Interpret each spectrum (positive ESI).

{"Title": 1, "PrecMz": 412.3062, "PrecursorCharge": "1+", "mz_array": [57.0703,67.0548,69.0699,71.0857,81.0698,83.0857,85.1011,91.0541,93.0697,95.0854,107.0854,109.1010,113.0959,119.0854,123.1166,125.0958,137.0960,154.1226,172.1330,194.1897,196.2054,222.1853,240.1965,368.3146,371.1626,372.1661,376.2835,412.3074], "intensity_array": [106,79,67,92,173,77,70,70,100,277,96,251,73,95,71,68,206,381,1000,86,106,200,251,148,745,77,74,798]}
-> Low-mass fragments fit 172.1330 C9H18NO2+, 154.1226 C9H16NO+, 137.0960 C9H13O+, 125.0958 C8H13O+, 123.1166 C9H15+, 119.0854 C9H11+, 113.0959 C7H13O+, 109.1010 C8H13+, 107.0854 C8H11+, 95.0854 C7H11+, 93.0697 C7H9+, 91.0541 C7H7+, 85.1011 C6H13+, 83.0857 C6H11+, 81.0698 C6H9+, 71.0857 C5H11+, 69.0699 C5H9+, 57.0703 C4H9+. Formula: undetermined. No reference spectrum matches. tR 6.4 min.

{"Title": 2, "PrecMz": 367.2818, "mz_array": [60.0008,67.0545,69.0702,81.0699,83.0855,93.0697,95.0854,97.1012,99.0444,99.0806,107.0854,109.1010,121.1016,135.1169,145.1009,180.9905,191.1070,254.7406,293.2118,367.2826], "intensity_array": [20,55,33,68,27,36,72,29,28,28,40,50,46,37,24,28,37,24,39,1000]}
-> C20H40NaO4+; most likely C20H40O4 as [M+Na]+. No structure assigned. Another ion of the same compound would help confirm this. (p = 0.88). tR 6.4 min.
Fragment ions: 367.2826: C20H40NaO4+ precursor; 145.1009: C11H13+; 135.1169: C10H15+; 121.1016: C9H13+; 109.1010: C8H13+; 107.0854: C8H11+; 99.0806: C6H11O+; 99.0444: C5H7O2+; 97.1012: C7H13+; 95.0854: C7H11+; 93.0697: C7H9+; 83.0855: C6H11+; 81.0699: C6H9+; 69.0702: C5H9+; 67.0545: C5H7+

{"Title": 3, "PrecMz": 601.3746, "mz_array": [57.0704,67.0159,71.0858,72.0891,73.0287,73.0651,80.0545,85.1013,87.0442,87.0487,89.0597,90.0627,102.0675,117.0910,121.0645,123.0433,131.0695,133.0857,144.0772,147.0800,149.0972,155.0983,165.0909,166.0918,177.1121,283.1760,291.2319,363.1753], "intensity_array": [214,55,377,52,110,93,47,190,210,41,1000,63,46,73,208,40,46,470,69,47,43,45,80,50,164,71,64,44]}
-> Low-mass fragments fit 165.0909 C10H13O2+, 144.0772 C5H10N3O2+, 133.0857 C6H13O3+, 121.0645 C8H9O+, 117.0910 C6H13O2+, 89.0597 C4H9O2+, 87.0442 C4H7O2+, 85.1013 C6H13+, 73.0651 C4H9O+, 73.0287 C3H5O2+, 71.0858 C5H11+. Tentative formulas, best first: C35H53O8+ 0.16. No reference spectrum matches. tR 6.5 min.

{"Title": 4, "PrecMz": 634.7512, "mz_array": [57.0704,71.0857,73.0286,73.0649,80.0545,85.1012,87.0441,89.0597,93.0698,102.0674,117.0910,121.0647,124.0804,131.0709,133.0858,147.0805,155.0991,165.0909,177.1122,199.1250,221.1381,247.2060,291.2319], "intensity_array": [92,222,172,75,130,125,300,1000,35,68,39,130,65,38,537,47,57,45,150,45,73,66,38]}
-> Low-mass fragments fit 133.0858 C6H13O3+, 121.0647 C8H9O+, 89.0597 C4H9O2+, 87.0441 C4H7O2+, 85.1012 C6H13+, 73.0649 C4H9O+, 73.0286 C3H5O2+, 71.0857 C5H11+. Formula: undetermined. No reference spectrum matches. tR 6.5 min.

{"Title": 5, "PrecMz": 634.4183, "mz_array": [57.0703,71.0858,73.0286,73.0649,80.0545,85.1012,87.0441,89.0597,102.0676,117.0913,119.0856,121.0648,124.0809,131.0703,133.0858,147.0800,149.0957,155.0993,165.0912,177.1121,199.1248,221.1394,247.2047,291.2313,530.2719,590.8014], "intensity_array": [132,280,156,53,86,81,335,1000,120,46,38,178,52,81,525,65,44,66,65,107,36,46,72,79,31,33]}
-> Low-mass fragments fit 165.0912 C10H13O2+, 147.0800 C10H11O+, 133.0858 C6H13O3+, 131.0703 C6H11O3+, 121.0648 C8H9O+, 89.0597 C4H9O2+, 87.0441 C4H7O2+, 85.1012 C6H13+, 73.0649 C4H9O+, 73.0286 C3H5O2+, 71.0858 C5H11+, 57.0703 C4H9+. Formula: undetermined. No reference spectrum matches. tR 6.5 min.

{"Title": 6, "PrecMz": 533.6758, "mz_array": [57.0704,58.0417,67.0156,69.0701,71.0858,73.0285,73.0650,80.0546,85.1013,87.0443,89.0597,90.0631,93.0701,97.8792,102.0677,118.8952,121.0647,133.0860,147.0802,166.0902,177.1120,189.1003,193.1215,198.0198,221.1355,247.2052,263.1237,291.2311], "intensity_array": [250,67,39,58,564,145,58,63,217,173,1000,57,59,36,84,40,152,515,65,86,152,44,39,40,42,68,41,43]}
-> Low-mass fragments fit 133.0860 C6H13O3+, 121.0647 C8H9O+, 93.0701 C7H9+, 89.0597 C4H9O2+, 87.0443 C4H7O2+, 85.1013 C6H13+, 73.0650 C4H9O+, 73.0285 C3H5O2+, 71.0858 C5H11+, 69.0701 C5H9+. Formula: undetermined. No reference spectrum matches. tR 6.6 min.

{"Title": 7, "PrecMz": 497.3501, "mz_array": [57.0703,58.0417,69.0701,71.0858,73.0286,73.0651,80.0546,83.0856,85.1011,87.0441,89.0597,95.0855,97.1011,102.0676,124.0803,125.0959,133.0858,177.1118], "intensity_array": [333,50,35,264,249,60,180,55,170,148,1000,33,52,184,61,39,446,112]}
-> Low-mass fragments fit 133.0858 C6H13O3+, 97.1011 C7H13+, 89.0597 C4H9O2+, 87.0441 C4H7O2+, 85.1011 C6H13+, 83.0856 C6H11+, 73.0651 C4H9O+, 73.0286 C3H5O2+, 71.0858 C5H11+, 57.0703 C4H9+. Tentative formulas, best first: C25H53O7S+ 0.09. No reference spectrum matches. tR 7.0 min.

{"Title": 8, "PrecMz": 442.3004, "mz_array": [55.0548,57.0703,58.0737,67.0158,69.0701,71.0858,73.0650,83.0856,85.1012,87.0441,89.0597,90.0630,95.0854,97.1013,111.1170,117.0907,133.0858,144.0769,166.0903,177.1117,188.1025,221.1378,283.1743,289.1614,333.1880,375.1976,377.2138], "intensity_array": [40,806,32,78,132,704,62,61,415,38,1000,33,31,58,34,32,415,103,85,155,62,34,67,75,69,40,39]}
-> Tentative formulas, best first: C20H44NO9+ 0.66. Top candidate: [M+NH4]+ of C20H40O9. If C20H44NO9+: peaks explained: 283.1743 C12H27O7+, 177.1117 C8H17O4+, 133.0858 C6H13O3+, 97.1013 C7H13+, 89.0597 C4H9O2+, 85.1012 C6H13+, 83.0856 C6H11+, 73.0650 C4H9O+, 71.0858 C5H11+, 69.0701 C5H9+, 57.0703 C4H9+, 55.0548 C4H7+. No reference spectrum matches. tR 7.0 min.

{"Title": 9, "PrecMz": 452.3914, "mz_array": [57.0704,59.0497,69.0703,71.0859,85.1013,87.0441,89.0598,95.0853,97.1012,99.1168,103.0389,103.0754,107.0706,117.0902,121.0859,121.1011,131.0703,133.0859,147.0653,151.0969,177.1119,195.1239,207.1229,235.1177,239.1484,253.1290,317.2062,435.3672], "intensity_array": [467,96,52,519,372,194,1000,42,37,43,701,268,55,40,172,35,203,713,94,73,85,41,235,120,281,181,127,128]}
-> Low-mass fragments fit 147.0653 C6H11O4+, 133.0859 C6H13O3+, 131.0703 C6H11O3+, 121.0859 C5H13O3+, 107.0706 C4H11O3+, 103.0754 C5H11O2+, 103.0389 C4H7O3+, 89.0598 C4H9O2+, 87.0441 C4H7O2+, 85.1013 C6H13+, 71.0859 C5H11+, 69.0703 C5H9+. Formula: undetermined. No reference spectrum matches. tR 7.4 min.

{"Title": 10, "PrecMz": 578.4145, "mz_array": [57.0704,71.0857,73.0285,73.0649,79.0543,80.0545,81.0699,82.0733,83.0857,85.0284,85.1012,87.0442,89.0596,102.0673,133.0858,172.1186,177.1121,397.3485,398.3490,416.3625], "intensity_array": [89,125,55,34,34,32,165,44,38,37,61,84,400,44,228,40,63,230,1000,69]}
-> Low-mass fragments fit 133.0858 C6H13O3+, 89.0596 C4H9O2+, 87.0442 C4H7O2+, 85.1012 C6H13+, 81.0699 C6H9+, 73.0285 C3H5O2+, 71.0857 C5H11+. Formula: undetermined. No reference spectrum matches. tR 7.5 min.

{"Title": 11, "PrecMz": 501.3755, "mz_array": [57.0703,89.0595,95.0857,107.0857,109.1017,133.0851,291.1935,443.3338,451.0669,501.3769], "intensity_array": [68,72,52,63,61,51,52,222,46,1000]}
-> Tentatively 3,6,9,12,15,18-Hexaoxadotriacontan-1-ol, CCCCCCCCCCCCCCOCCOCCOCCOCCOCCOCCO or a related isomer (C26H54O7, [M+Na]+). Likely class: Organooxygen compounds. Another ion of the same compound would help confirm this. (p = 0.61). tR 7.5 min.
Fragment ions: 501.3769: C26H54NaO7+ precursor; 443.3338: C23H48NaO6+; 109.1017: C8H13+; 107.0857: C8H11+; 95.0857: C7H11+; 57.0703: C4H9+

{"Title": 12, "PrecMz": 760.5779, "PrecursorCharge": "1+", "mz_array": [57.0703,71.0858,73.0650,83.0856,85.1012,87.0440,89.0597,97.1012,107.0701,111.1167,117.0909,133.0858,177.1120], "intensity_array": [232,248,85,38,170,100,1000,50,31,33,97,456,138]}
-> Tentatively CCCCCCCCCCCCCCOCCOCCOCCOCCOCCOCCOCCOCCOCCOCCOCCOCCO or a related isomer (C38H78O13, [M+NH4]+). Likely class: Organooxygen compounds. (p = 0.53). tR 7.7 min.
Structure candidates for C38H78O13 [M+NH4]+, most likely first: 53% CCCCCCCCCCCCCCOCCOCCOCCOCCOCCOCCOCCOCCOCCOCCOCCOCCO; 47% other
Fragment ions: 177.1120: C8H17O4+; 133.0858: C6H13O3+; 117.0909: C6H13O2+; 97.1012: C7H13+; 89.0597: C4H9O2+; 87.0440: C4H7O2+; 85.1012: C6H13+; 73.0650: C4H9O+; 71.0858: C5H11+; 57.0703: C4H9+

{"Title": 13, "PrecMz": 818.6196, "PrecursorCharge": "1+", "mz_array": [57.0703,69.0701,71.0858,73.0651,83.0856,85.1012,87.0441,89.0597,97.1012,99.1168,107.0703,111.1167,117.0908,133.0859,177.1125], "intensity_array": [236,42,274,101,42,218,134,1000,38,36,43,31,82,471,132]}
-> Tentatively CCCCCCCCCCCCCCCOCCOCCOCCOCCOCCOCCOCCOCCOCCOCCOCCOCCOCCO or a related isomer (C41H84O14, [M+NH4]+). Likely class: Organooxygen compounds. (p = 0.52). tR 8.1 min.
Structure candidates for C41H84O14 [M+NH4]+, most likely first: 52% CCCCCCCCCCCCCCCOCCOCCOCCOCCOCCOCCOCCOCCOCCOCCOCCOCCOCCO; 48% other
Fragment ions: 177.1125: C8H17O4+; 133.0859: C6H13O3+; 117.0908: C6H13O2+; 107.0703: C4H11O3+; 89.0597: C4H9O2+; 87.0441: C4H7O2+; 85.1012: C6H13+; 83.0856: C6H11+; 73.0651: C4H9O+; 71.0858: C5H11+; 69.0701: C5H9+; 57.0703: C4H9+

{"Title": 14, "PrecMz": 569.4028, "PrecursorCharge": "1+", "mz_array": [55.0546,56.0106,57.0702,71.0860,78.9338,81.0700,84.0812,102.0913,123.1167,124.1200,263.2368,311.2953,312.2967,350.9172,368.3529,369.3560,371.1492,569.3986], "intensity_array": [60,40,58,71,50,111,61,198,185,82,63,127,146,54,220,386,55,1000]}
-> Low-mass fragments fit 123.1167 C9H15+, 102.0913 C5H12NO+, 84.0812 C5H10N+, 81.0700 C6H9+, 71.0860 C5H11+, 57.0702 C4H9+, 55.0546 C4H7+. Formula: undetermined. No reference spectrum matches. tR 8.1 min.

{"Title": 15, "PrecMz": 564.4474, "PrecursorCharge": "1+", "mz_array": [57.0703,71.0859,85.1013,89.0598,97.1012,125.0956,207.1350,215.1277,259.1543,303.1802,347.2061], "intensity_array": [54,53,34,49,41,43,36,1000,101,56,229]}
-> C30H62NO8+; most likely C30H58O8 as [M+NH4]+. No structure assigned. (p = 0.78). tR 8.2 min.
Fragment ions: 303.1802: C15H27O6+; 259.1543: C13H23O5+; 215.1277: C11H19O4+; 125.0956: C8H13O+; 97.1012: C7H13+; 71.0859: C5H11+; 57.0703: C4H9+

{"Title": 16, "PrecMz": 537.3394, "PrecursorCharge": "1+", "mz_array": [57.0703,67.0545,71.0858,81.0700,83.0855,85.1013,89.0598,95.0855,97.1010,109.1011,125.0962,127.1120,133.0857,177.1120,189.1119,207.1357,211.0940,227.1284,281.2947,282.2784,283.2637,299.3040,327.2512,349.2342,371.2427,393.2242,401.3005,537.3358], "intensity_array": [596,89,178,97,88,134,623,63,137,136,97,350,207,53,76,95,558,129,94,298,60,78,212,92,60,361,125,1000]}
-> Low-mass fragments fit 133.0857 C6H13O3+, 127.1120 C8H15O+, 125.0962 C8H13O+, 109.1011 C8H13+, 97.1010 C7H13+, 95.0855 C7H11+, 89.0598 C4H9O2+, 85.1013 C6H13+, 83.0855 C6H11+, 81.0700 C6H9+, 71.0858 C5H11+, 67.0545 C5H7+, 57.0703 C4H9+. Formula: undetermined. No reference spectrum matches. tR 8.3 min.

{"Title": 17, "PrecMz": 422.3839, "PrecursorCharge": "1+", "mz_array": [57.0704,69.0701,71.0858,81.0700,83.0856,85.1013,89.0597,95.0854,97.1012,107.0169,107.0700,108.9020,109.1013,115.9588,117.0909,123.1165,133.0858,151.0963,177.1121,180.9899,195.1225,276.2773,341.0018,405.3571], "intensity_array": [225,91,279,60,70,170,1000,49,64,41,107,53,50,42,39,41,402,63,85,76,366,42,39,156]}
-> Tentatively 2-[2-[2-(2-pentadecoxyethoxy)ethoxy]ethoxy]ethanol, CCCCCCCCCCCCCCCOCCOCCOCCOCCO or a related isomer (C23H48O5, [M+NH4]+). (p = 0.56). tR 8.4 min.
Structure candidates for C23H48O5 [M+NH4]+, most likely first: 56% 2-[2-[2-(2-pentadecoxyethoxy)ethoxy]ethoxy]ethanol, CCCCCCCCCCCCCCCOCCOCCOCCOCCO; 44% other
Fragment ions: 405.3571: C23H49O5+; 195.1225: C8H19O5+; 151.0963: C6H15O4+; 123.1165: C9H15+; 109.1013: C8H13+; 107.0700: C4H11O3+; 97.1012: C7H13+; 95.0854: C7H11+; 85.1013: C6H13+; 83.0856: C6H11+; 81.0700: C6H9+; 71.0858: C5H11+; 69.0701: C5H9+; 57.0704: C4H9+

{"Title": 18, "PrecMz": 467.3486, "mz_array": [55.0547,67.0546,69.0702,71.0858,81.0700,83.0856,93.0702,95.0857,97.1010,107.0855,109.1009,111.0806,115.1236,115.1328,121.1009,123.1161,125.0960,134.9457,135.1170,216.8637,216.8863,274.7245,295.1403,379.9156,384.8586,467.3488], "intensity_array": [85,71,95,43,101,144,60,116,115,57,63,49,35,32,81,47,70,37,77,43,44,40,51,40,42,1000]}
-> C29H48NaO3+; most likely C29H48O3 as [M+Na]+. No structure assigned. Another ion of the same compound would help confirm this. (p = 0.72). tR 8.5 min.
Fragment ions: 467.3488: C29H48NaO3+ precursor; 135.1170: C10H15+; 125.0960: C8H13O+; 123.1161: C9H15+; 121.1009: C9H13+; 111.0806: C7H11O+; 109.1009: C8H13+; 107.0855: C8H11+; 97.1010: C7H13+; 95.0857: C7H11+; 93.0702: C7H9+; 83.0856: C6H11+; 81.0700: C6H9+; 71.0858: C5H11+; 69.0702: C5H9+; 67.0546: C5H7+; 55.0547: C4H7+

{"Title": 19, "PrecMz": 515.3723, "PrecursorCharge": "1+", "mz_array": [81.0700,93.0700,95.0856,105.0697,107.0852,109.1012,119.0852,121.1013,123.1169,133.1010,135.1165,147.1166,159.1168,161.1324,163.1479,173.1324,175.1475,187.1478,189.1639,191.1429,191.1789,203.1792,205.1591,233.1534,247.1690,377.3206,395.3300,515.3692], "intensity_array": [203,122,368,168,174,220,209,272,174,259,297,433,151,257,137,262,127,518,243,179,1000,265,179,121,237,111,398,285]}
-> C32H51O5+; most likely C32H50O5 as [M+H]+. No structure assigned. (p = 0.86). tR 8.6 min.
Structure candidates for C32H50O5 [M+H]+, most likely first: 12% COC(=O)C12CCC(C(C)=O)C1C1CCC3C4(C)CCC(OC(C)=O)C(C)(C)C4CCC3(C)C1(C)CC2; 88% other
Fragment ions: 515.3692: C32H51O5+ precursor; 395.3300: C28H43O+; 377.3206: C28H41+; 247.1690: C16H23O2+; 233.1534: C15H21O2+; 205.1591: C14H21O+; 203.1792: C15H23+; 191.1789: C14H23+; 191.1429: C13H19O+; 189.1639: C14H21+; 187.1478: C14H19+; 175.1475: C13H19+; 173.1324: C13H17+; 163.1479: C12H19+; 161.1324: C12H17+; 159.1168: C12H15+; 147.1166: C11H15+; 135.1165: C10H15+; 133.1010: C10H13+; 123.1169: C9H15+; 121.1013: C9H13+; 119.0852: C9H11+; 109.1012: C8H13+; 107.0852: C8H11+; 105.0697: C8H9+; 95.0856: C7H11+; 93.0700: C7H9+; 81.0700: C6H9+

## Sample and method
Source given for the study: environmental samples
Acquired on: Q Exactive
Sample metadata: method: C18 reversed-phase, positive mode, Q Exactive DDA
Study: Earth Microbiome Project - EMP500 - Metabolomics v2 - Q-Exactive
